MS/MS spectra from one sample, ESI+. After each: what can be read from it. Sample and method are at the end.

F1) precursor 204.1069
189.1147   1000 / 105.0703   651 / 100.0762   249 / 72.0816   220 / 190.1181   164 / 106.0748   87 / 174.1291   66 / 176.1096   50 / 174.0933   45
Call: By mass alone: 72.0816 C4H10N+. tR 2.7 min.

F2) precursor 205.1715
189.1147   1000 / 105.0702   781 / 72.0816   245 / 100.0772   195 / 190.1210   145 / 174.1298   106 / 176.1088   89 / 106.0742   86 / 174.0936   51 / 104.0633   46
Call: Precursor loses CH5N to 174.1298. By mass alone: 105.0702 C8H9+, 72.0816 C4H10N+. tR 2.7 min.

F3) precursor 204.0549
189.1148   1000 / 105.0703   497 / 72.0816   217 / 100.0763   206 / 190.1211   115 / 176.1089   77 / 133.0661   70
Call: By mass alone: 72.0816 C4H10N+. tR 2.7 min.

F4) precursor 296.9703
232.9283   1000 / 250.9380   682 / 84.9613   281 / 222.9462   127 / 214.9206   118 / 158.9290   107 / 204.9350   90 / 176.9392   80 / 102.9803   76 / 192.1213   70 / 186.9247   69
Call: Reads as inorganic or metal-containing ion. Estimated probability 0.80. tR 2.7 min.

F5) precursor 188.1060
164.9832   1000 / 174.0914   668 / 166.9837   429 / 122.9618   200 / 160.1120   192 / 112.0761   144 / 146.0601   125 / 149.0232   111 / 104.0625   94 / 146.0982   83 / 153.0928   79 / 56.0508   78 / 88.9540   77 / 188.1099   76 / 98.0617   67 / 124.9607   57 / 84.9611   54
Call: Precursor loses CO to 160.1120, C3H6 to 146.0601. By mass alone: 98.0617 C5H8NO+, 56.0508 C3H6N+. tR 2.7 min.

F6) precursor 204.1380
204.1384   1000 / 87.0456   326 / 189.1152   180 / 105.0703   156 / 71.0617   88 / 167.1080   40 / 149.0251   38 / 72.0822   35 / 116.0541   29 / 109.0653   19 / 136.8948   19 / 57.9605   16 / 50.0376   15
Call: The ion is C13H18NO+. tR 3.6 min.

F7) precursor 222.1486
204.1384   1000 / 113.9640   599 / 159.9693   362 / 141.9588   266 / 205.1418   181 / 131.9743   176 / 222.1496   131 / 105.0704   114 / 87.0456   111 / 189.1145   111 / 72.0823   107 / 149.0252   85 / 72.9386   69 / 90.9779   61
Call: The ion is C13H20NO2+. Much of the strong signal is not assigned to this ion. tR 3.8 min.

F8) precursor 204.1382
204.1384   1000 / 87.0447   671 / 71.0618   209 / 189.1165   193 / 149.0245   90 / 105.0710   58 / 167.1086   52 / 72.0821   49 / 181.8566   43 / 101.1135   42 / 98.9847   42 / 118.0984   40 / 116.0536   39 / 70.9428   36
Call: The ion is C13H18NO+. This ion alone may not settle the call. tR 4.1 min.

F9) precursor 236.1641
204.1383   1000 "C13H18NO+ (loss of CH4O)" / 236.1640   189 "precursor" / 205.1416   146 / 72.0816   136 "C4H10N+" / 194.0963   99 / 189.1170   94 / 105.0711   67 "C8H9+" / 170.9595   60 / 152.9486   52
Call: C14H22NO2+; most likely C14H21NO2 as [M+H]+. No structure assigned. Estimated probability 0.85. tR 4.6 min.

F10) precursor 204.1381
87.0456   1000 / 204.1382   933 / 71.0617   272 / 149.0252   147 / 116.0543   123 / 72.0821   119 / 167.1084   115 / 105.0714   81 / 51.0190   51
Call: Ion formula probably C13H18NO+. The call may need more than this one scan. Much of the strong signal is not assigned to this ion. tR 5.0 min.

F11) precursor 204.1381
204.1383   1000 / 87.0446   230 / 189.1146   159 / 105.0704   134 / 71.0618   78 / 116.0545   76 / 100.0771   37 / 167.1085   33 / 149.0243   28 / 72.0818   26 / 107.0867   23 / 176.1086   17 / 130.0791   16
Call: The ion is C13H18NO+. tR 5.4 min.

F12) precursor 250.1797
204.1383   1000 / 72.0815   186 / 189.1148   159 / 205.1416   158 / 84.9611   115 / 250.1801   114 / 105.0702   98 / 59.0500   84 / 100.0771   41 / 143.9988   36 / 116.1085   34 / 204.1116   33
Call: Tentative formulas, best first: C15H24NO2+ 0.79. If right, neutral C15H23NO2, [M+H]+. If C15H24NO2+: fragments: 204.1383 C13H18NO+, 105.0702 C8H9+, 100.0771 C5H10NO+, 72.0815 C4H10N+, 59.0500 C3H7O+. Precursor loses C2H6O to 204.1383. tR 5.4 min.

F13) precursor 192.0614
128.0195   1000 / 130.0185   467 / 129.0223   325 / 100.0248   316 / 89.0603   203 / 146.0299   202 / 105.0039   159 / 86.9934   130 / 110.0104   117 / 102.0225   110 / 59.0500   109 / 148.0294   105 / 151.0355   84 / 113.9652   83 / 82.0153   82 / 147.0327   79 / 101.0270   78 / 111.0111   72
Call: No annotation. tR 7.6 min.

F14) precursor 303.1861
98.0605   1000 "C5H8NO+" / 232.1129   869 "C14H15FNO+ (loss of C4H9N)" / 303.1861   778 "precursor" / 90.9771   567 / 55.0555   198 "C4H7+" / 220.9368   89 / 233.1193   85 / 144.0458   79 "C9H6NO+" / 120.9190   55 / 102.9899   48
Call: [M+H]+ of C18H23FN2O; best candidate, uncertain: [1-(5-fluoropentyl)indol-3-yl]-pyrrolidin-1-ylmethanone, O=C(c1cn(CCCCCF)c2ccccc12)N1CCCC1. Estimated probability 0.63. tR 10.9 min.
Chance of each structure for C18H23FN2O [M+H]+: [1-(5-fluoropentyl)indol-3-yl]-pyrrolidin-1-ylmethanone, O=C(c1cn(CCCCCF)c2ccccc12)N1CCCC1, p=0.63; none of these, p=0.37

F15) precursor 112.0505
70.0533   1000 / 71.0373   584 / 110.0716   83 / 83.0610   64 / 69.0455   54 "C3H5N2+ (loss of HNCO)" / 55.0187   35
Call: Ion formula probably C4H6N3O+. The call may need more than this one scan. Estimated probability 0.78. tR 12.5 min.

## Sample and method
Species named by the depositors: Law enforcement seizures, Powder
Material: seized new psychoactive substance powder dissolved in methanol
Extract: methanol
Data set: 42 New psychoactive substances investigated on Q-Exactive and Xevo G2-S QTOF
